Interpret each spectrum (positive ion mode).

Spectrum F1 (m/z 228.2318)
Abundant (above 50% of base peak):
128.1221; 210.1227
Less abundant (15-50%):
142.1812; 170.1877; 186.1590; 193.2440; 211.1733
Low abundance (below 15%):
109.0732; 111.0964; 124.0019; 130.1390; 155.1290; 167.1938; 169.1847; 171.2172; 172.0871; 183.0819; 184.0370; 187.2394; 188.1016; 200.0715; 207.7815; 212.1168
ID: Ion formula probably C14H30NO+. Much of the strong signal is not assigned to this ion. Observed at 76.2 min.

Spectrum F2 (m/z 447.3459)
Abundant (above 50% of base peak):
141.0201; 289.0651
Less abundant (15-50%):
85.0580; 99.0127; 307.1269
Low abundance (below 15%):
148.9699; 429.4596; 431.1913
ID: Ion formula probably C28H47O4+. This scan alone may not settle the call. Much of the strong signal is not assigned to this ion. Observed at 75.8 min.

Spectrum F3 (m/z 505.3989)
Abundant (above 50% of base peak):
487.3883 [C30H51N2O3+]
Less abundant (15-50%):
445.3663 [C29H49O3+]; 496.9644
Low abundance (below 15%):
164.0011; 174.0321; 269.1815; 311.1776; 329.3427 [C21H45O2+]; 340.3922; 345.3154; 375.3663; 389.3636 [C23H49O4+]; 393.2512; 406.4788; 407.1789; 411.3108; 419.9587; 421.3842; 431.2602; 443.5137; 444.6920; 446.2679; 447.3478 [C28H47O4+]; 459.4982; 461.3958; 463.2801; 469.7591; 488.2729; 499.3050
ID: Ion formula probably C30H53N2O4+. Estimated probability 0.84. Observed at 75.7 min.

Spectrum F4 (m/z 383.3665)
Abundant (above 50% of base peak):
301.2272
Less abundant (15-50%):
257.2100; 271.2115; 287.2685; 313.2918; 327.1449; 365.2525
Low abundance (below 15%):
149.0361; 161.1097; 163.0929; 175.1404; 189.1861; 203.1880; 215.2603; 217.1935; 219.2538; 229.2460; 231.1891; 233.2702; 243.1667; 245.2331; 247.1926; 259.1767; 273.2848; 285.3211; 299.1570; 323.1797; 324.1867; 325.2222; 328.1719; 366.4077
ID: Composition C28H47+; not identified further. This scan alone may not settle the call. Much of the strong signal is not assigned to this ion. Observed at 76.1 min.

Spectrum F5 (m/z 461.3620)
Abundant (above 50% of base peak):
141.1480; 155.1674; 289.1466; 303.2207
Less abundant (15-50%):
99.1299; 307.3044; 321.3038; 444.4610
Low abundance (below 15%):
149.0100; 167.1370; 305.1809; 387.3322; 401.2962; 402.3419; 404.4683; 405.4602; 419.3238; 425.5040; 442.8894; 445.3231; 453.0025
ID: Ion formula probably C29H49O4+. This scan alone may not settle the call. Much of the strong signal is not assigned to this ion. Observed at 76.1 min.

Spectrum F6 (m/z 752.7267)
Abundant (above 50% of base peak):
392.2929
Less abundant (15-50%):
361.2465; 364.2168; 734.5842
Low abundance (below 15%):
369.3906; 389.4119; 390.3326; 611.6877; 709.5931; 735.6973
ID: Ion formula probably C51H94NO2+. Observed at 75.6 min.

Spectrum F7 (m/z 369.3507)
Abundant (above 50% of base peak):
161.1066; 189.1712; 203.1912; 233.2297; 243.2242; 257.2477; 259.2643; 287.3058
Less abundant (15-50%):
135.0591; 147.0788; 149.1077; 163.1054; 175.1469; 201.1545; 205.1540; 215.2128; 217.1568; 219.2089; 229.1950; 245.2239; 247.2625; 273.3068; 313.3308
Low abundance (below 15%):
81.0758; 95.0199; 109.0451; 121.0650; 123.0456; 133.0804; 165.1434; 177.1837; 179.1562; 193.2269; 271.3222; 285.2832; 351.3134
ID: Composition C27H45+; not identified further. This scan alone may not settle the call. Much of the strong signal is not assigned to this ion. Observed at 75.5 min.

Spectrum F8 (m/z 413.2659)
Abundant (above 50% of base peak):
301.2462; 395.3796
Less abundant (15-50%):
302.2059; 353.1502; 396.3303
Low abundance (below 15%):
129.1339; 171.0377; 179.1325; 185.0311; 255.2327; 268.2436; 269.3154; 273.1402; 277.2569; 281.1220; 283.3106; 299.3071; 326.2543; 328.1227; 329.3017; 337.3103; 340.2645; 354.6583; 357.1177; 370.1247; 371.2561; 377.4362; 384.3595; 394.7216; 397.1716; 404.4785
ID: Ion formula probably C24H38NaO4+. This scan alone may not settle the call. Observed at 76.3 min.

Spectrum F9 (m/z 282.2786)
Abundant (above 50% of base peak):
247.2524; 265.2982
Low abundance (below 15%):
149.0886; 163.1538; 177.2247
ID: Ion formula probably C18H36NO+. Much of the strong signal is not assigned to this ion. Observed at 76.4 min.

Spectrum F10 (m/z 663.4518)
Abundant (above 50% of base peak):
495.2652 [C30H40O4P+]; 551.3279 [C34H48O4P+]
Less abundant (15-50%):
607.3899 [C38H56O4P+]
Low abundance (below 15%):
439.2026 [C26H32O4P+]
ID: Tentatively Tris(2,4-di-tert-butylphenyl)phosphate, CC(C)(C)c1ccc(OP(=O)(Oc2ccc(C(C)(C)C)cc2C(C)(C)C)Oc2ccc(C(C)(C)C)cc2C(C)(C)C)c(C(C)(C)C)c1 (C42H63O4P, [M+H]+). Class: Organic phosphoric acids and derivatives. Estimated probability 0.54. Observed at 76.4 min.
Possible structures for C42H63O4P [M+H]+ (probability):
0.54 Tris(2,4-di-tert-butylphenyl)phosphate, CC(C)(C)c1ccc(OP(=O)(Oc2ccc(C(C)(C)C)cc2C(C)(C)C)Oc2ccc(C(C)(C)C)cc2C(C)(C)C)c(C(C)(C)C)c1
0.04 tris(3,5-ditert-butylphenyl) phosphate, CC(C)(C)c1cc(OP(=O)(Oc2cc(C(C)(C)C)cc(C(C)(C)C)c2)Oc2cc(C(C)(C)C)cc(C(C)(C)C)c2)cc(C(C)(C)C)c1
0.42 none of these

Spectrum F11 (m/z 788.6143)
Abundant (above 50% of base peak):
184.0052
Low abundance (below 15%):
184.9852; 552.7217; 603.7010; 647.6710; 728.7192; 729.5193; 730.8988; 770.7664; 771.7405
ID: Ion formula probably C44H87NO8P+. Much of the strong signal is not assigned to this ion. Observed at 76.3 min.

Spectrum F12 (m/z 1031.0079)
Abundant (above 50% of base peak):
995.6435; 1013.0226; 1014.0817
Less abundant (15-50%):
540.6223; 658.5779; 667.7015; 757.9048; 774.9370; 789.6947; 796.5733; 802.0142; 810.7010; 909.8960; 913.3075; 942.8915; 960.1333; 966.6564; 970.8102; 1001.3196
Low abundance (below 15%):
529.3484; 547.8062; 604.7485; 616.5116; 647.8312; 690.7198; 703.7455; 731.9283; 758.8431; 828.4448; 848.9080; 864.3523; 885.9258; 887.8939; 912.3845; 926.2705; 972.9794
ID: Ion formula probably C67H132NO5+. This scan alone may not settle the call. Observed at 75.7 min.

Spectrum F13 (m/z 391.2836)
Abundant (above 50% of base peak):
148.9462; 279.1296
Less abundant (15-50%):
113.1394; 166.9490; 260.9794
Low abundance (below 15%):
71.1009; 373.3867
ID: Ion formula probably C24H39O4+. This scan alone may not settle the call. Much of the strong signal is not assigned to this ion. Observed at 75.8 min.

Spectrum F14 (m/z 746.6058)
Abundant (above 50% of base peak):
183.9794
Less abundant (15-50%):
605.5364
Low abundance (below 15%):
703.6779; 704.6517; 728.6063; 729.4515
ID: Ion formula probably C42H85NO7P+. Observed at 76.2 min.

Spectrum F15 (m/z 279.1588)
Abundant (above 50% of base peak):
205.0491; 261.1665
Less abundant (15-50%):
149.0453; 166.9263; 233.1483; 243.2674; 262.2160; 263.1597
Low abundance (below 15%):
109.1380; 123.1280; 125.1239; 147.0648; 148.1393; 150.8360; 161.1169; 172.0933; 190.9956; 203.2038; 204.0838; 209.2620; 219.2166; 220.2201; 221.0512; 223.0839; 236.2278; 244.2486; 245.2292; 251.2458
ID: Composition C16H23O4+; not identified further. This scan alone may not settle the call. Much of the strong signal is not assigned to this ion. Observed at 76.2 min.

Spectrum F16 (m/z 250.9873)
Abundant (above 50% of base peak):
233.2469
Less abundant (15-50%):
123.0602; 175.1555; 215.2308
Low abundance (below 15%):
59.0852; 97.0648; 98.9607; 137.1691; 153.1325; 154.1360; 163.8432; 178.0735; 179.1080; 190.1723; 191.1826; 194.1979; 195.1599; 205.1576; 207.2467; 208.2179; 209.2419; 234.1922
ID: Likely inorganic or metal-containing ion. This scan alone may not settle the call. Estimated probability 0.78. Observed at 75.9 min.

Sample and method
Organism: Homo sapiens
Instrument: LTQ Orbitrap Velos
Sample: time: 24 hours; material: Calu-3 2B4 cells; method: lipidomics, positive mode; treatment: icMERS-CoV infection
Dataset: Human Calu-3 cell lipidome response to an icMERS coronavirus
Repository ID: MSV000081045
